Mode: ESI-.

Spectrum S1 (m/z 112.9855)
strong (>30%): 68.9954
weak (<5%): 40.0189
Tentatively Trifluoroacetic acid, O=C(O)C(F)(F)F or a related isomer (C2HF3O2, [M-H]-). Elutes at 344 s. CE 35.
Ranked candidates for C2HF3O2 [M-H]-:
  Trifluoroacetic acid, O=C(O)C(F)(F)F 0.49
  something else 0.51
Assigned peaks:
  68.9954 = CF3- (loss of CO2)

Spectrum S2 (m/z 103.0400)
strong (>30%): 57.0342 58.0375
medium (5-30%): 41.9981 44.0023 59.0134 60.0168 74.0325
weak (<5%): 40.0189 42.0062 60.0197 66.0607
The ion is C4H7O3-. Some main peaks are unassigned, so the spectrum may be mixed. Elutes at 345 s. CE 35.

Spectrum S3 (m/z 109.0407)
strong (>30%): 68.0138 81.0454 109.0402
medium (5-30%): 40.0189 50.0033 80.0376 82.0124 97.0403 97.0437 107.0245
Tentatively Imidazole-4-acetaldehyde, O=CCc1c[nH]cn1 (C5H6N2O, [M-H]-). Elutes at 346 s. CE 35.
Ranked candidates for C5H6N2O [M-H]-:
  Imidazole-4-acetaldehyde, O=CCc1c[nH]cn1 0.56
  2-methyl-1H-imidazole-5-carbaldehyde, Cc1ncc(C=O)[nH]1 0.07
  2-(1H-imidazol-2-yl)ethenol, OC=Cc1ncc[nH]1 0.03
  something else 0.34
Assigned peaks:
  40.0189 = C2H2N- (loss of C3H3NO)
  50.0033 = C3N- (loss of C2H5NO)
  68.0138 = C3H2NO- (loss of C2H3N)
  80.0376 = C4H4N2-•
  81.0454 = C4H5N2- (loss of CO)
  109.0402 = C5H5N2O- (precursor)

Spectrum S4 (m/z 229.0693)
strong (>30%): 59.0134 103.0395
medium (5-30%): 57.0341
Small ions: 103.0395 C4H7O3-, 59.0134 C2H3O2-, 57.0341 C3H5O-. No formula scored well. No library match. Elutes at 347 s. CE 35.

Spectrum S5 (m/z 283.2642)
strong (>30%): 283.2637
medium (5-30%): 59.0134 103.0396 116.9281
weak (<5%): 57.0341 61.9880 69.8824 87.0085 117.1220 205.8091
Tentative composition C18H35O2-. Elutes at 346 s. CE 35.

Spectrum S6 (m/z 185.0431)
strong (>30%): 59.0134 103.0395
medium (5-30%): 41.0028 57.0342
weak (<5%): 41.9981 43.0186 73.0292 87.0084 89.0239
C6H10NaO5-; most likely C5H10O3 as [M-H+HCOONa]-. No structure assigned. This ion alone may not settle the call. Elutes at 347 s. CE 35.
Assigned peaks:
  41.0028 = C2HO-
  57.0342 = C3H5O-
  59.0134 = C2H3O2-
  87.0084 = C3H3O3- (loss of C3H7NaO2)
  89.0239 = C3H5O3- (loss of C3H5NaO2)
  103.0395 = C4H7O3- (loss of C2H3NaO2)

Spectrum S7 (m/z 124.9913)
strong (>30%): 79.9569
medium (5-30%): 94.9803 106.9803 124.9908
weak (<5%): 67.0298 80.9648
[M-H]- of C2H6O4S, probably Isethionic acid, O=S(=O)(O)CCO. Elutes at 343 s. CE 35.
Ranked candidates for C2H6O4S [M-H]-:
  Isethionic acid, O=S(=O)(O)CCO 0.89
  something else 0.11
Assigned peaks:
  94.9803 = CH3O3S- (loss of CH2O)
  106.9803 = C2H3O3S- (loss of H2O)
  124.9908 = C2H5O4S- (precursor)

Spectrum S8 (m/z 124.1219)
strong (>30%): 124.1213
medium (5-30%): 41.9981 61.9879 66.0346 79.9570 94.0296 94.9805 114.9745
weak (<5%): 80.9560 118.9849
No formula scored well. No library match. Elutes at 346 s. CE 35.

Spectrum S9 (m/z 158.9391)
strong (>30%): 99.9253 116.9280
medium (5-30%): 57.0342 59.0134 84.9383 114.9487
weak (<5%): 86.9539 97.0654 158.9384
Likely inorganic or metal-containing ion. Elutes at 348 s. CE 35.

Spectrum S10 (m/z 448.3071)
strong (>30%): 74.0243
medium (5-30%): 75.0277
Likely Glycoursodeoxycholic acid, CC(CCC(=O)NCC(=O)O)C1CCC2C3C(O)CC4CC(O)CCC4(C)C3CCC12C or a close isomer (C26H43NO5, [M-H]-). Class: Steroids and steroid derivatives. Elutes at 346 s. CE 35.
Ranked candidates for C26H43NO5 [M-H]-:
  glycodeoxycholic acid, CC(CCC(=O)NCC(=O)O)C1CCC2C3CCC4CC(O)CCC4(C)C3CC(O)C12C 0.26
  Glycoursodeoxycholic acid, CC(CCC(=O)NCC(=O)O)C1CCC2C3C(O)CC4CC(O)CCC4(C)C3CCC12C 0.11
  Glycohyodeoxycholic acid, CC(CCC(=O)NCC(=O)O)C1CCC2C3CC(O)C4CC(O)CCC4(C)C3CCC12C 0.08
  something else 0.55
Assigned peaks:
  74.0243 = C2H4NO2-

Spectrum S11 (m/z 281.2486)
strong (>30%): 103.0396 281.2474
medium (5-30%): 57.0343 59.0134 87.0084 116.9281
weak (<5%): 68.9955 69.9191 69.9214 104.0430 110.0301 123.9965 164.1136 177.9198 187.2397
Tentative composition C18H33O2-. A better scan would help confirm this. Some main peaks are unassigned, so the spectrum may be mixed. Elutes at 345 s. CE 35.

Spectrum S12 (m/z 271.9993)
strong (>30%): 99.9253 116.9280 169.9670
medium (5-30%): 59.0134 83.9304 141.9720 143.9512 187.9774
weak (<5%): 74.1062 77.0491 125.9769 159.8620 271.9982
Likely inorganic or metal-containing ion. Elutes at 343 s. CE 35.

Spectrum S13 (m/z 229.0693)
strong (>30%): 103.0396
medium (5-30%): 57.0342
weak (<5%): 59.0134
Small ions: 103.0396 C4H7O3-, 57.0342 C3H5O-. No formula scored well. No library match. Elutes at 342 s. CE 35.

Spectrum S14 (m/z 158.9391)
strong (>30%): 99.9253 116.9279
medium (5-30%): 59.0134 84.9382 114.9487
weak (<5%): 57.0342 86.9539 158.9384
Likely inorganic or metal-containing ion. Elutes at 343 s. CE 35.

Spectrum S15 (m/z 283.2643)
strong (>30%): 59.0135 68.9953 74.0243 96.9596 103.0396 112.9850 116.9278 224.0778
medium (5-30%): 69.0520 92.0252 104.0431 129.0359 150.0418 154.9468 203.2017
Tentative composition C18H35O2-. A better scan would help confirm this. Some main peaks are unassigned, so the spectrum may be mixed. Elutes at 342 s. CE 35.

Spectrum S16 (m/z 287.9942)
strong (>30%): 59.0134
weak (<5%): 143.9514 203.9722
Small ions: 59.0134 C2H3O2-. Candidate ion formulas, none certain: C8H8N3O5P2- 0.31. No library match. Elutes at 348 s. CE 35.

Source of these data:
Sample origin: Homo sapiens
Acquired on: Thermo Orbitrap Fusion Lumos Tribrid
Run details: treatment: CD19 CAR T cell therapy; clinical group: leukemia, long-term responder to CD19 CAR T therapy; material: bone marrow serum; method: HILIC negative; time: day 28 after CAR T infusion; sample source: Bone marrow serum
Data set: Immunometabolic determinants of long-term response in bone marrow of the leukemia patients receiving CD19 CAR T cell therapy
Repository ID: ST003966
